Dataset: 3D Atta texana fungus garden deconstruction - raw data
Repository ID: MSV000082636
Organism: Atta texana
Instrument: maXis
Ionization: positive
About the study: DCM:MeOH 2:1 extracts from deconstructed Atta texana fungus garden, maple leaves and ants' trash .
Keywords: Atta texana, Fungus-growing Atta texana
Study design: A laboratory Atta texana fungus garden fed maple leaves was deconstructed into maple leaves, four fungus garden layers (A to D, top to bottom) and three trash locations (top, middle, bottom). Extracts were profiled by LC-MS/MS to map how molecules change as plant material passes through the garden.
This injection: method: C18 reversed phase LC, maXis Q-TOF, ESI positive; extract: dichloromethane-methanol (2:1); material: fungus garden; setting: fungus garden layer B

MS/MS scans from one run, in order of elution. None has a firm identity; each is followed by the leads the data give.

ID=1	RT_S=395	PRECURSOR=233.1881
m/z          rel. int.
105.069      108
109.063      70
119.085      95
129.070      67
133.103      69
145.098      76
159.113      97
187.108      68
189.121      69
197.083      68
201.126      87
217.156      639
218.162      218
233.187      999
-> Low-mass fragments fit 119.085 C9H11+.

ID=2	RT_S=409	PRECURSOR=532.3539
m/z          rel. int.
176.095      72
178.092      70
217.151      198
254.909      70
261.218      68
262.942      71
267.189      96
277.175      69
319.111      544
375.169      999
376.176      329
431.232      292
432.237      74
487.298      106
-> Losses from the precursor: C2H7N to 487.298.

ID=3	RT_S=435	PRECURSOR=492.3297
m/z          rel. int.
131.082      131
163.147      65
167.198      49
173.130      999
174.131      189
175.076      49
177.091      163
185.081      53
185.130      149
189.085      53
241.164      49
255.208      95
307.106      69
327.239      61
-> Tentative composition C28H46NO6+. A better scan would help confirm this. Much of the strong signal is not assigned to this ion.

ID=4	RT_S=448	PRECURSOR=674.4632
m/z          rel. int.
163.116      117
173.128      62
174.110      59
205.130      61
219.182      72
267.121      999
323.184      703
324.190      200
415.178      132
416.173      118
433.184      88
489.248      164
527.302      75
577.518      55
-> Tentative composition C39H64NO8+. This ion alone may not settle the call.

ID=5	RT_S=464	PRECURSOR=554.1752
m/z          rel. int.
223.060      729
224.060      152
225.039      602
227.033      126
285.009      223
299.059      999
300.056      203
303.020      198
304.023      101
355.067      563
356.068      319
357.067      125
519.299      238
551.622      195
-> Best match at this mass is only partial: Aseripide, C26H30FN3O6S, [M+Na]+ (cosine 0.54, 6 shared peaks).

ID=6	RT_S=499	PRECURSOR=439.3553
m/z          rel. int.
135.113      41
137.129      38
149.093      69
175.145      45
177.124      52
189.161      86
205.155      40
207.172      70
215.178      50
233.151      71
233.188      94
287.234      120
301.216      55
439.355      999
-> Tentative composition C30H47O2+. A better scan would help confirm this.

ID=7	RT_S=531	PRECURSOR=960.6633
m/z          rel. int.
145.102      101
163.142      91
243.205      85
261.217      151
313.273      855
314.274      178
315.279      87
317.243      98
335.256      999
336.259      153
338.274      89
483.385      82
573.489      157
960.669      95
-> Low-mass fragments fit 145.102 C11H13+.

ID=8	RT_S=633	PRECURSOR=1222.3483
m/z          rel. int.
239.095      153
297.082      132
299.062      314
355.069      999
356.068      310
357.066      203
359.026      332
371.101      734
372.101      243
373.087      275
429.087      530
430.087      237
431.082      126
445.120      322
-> Reads as siloxane background ion.

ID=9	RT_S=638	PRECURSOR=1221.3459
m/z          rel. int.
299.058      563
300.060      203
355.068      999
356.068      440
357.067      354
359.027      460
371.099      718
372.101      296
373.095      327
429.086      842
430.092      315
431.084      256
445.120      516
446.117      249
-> Reads as siloxane background ion.

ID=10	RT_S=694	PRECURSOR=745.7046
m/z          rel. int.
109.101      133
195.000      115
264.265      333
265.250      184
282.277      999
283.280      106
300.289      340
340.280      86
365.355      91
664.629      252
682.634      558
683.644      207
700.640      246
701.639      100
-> Low-mass fragments fit 109.101 C8H13+.

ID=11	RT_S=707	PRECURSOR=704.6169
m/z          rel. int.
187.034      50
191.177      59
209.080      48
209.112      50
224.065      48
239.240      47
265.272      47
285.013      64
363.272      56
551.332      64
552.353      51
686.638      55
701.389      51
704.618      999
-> Ion formula C42H83NNaO5+; adduct and structure open. This ion alone may not settle the call.

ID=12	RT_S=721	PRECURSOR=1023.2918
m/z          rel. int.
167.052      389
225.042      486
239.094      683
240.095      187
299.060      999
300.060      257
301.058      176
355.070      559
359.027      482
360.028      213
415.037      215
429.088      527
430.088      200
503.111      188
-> Reads as siloxane background ion.

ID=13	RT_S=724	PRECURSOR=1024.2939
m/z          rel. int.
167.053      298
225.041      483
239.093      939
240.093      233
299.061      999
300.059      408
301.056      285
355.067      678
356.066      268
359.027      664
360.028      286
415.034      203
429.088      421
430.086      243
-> Reads as siloxane background ion.
